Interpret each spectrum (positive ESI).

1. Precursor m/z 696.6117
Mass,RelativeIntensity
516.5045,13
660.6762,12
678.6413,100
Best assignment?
Reads as inorganic or metal-containing ion. tR 18.1 min.

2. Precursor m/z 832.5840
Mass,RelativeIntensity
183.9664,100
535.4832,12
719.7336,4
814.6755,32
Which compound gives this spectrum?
Tentative composition C48H83NO8P+. A better scan would help confirm this. Some main peaks are unassigned, so the spectrum may be mixed. tR 18.5 min.

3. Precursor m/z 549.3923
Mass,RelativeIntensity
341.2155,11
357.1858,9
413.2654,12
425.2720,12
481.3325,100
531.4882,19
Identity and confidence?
Tentative composition C36H53O4+. A better scan would help confirm this. tR 18.3 min.

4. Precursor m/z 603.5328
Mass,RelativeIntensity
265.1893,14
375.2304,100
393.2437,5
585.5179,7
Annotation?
Composition C39H71O4+; not identified further. A better scan would help confirm this. Some main peaks are unassigned, so the spectrum may be mixed. tR 18.1 min.

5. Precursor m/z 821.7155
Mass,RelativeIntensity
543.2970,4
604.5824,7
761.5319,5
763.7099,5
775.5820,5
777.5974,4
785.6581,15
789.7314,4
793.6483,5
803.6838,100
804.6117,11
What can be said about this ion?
Tentative composition C58H93O2+. This ion alone may not settle the call. Some main peaks are unassigned, so the spectrum may be mixed. tR 18.1 min.

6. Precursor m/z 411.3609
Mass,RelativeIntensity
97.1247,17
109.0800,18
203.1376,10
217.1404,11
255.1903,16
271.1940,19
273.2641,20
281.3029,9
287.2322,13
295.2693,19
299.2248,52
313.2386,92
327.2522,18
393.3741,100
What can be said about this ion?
Composition C29H47O+; not identified further. A better scan would help confirm this. Some main peaks are unassigned, so the spectrum may be mixed. tR 18.7 min.

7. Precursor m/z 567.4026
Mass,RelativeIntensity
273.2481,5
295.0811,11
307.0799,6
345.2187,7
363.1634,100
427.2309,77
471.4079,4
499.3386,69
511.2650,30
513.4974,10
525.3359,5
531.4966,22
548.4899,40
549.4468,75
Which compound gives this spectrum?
Tentative composition C36H55O5+. Some main peaks are unassigned, so the spectrum may be mixed. tR 18.3 min.

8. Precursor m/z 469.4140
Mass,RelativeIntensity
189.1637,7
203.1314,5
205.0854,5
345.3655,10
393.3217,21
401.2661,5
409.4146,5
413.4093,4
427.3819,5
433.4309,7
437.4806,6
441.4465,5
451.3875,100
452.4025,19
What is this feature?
Composition C31H53N2O+; not identified further. A better scan would help confirm this. Some main peaks are unassigned, so the spectrum may be mixed. tR 18.2 min.

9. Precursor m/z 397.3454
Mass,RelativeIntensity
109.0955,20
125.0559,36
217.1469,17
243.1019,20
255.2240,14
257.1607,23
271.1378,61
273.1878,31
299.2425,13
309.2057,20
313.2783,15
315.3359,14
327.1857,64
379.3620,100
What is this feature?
Composition C28H45O+; not identified further. A better scan would help confirm this. Some main peaks are unassigned, so the spectrum may be mixed. tR 18.4 min.

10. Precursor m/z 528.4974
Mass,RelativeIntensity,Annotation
252.2684,18,C17H34N+
258.2424,13,C15H32NO2+
270.2789,26,C17H36NO+
283.2628,60,C18H35O2+
492.4770,10,C32H62NO2+ loss of 2 H2O
510.4877,100,C32H64NO3+ loss of H2O
528.5001,9,C32H66NO4+ (precursor)
What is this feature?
A weak lead: Cer 32:0;O3, C32H65NO4, [M+H]+. tR 18.4 min.

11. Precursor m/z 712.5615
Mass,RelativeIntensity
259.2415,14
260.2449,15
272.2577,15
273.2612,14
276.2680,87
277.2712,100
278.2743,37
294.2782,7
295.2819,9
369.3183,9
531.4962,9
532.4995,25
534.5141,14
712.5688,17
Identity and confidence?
Composition C41H76NO8+; not identified further. The selected precursor is its M+2 isotope peak. tR 18.6 min.

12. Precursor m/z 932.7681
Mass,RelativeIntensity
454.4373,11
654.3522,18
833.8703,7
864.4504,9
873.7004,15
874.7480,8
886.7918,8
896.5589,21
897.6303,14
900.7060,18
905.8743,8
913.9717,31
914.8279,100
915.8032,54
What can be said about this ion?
Tentative composition C60H102NO6+. Some main peaks are unassigned, so the spectrum may be mixed. tR 18.7 min.

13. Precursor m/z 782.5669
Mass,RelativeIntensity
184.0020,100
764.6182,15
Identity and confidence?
Probably PC 36:4, C44H80NO8P, as [M+H]+. tR 18.4 min.

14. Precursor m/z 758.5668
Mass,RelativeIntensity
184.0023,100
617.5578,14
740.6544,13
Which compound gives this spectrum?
Tentative composition C42H81NO8P+. tR 18.5 min.

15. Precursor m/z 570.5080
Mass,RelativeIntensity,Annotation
95.0850,8,C7H11+
119.0852,7,C9H11+
133.1009,9,C10H13+
245.2259,15,C18H29+
250.2526,8,C17H32N+
262.2523,96,C18H32N+
263.2364,20,C18H31O+
268.2631,6,C17H34NO+
272.2580,16,C16H34NO2+
280.2628,100,C18H34NO+
298.2734,59,C18H36NO2+
316.2839,9,C18H38NO3+
534.4871,38,C34H64NO3+ loss of 2 H2O
552.4974,77,C34H66NO4+ loss of H2O
Annotation?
Ion C34H68NO5+, likely [M+H]+ of C34H67NO5; structure open. tR 18.3 min.

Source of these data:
Source given for the study: soil microbial community
Mass spectrometer: LTQ Orbitrap Velos Pro
Study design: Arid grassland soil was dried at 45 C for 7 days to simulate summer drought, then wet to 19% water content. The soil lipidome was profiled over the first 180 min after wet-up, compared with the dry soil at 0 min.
Material: arid grassland soil
Treatment: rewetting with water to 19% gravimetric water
Time: 10 min after wet-up
Method: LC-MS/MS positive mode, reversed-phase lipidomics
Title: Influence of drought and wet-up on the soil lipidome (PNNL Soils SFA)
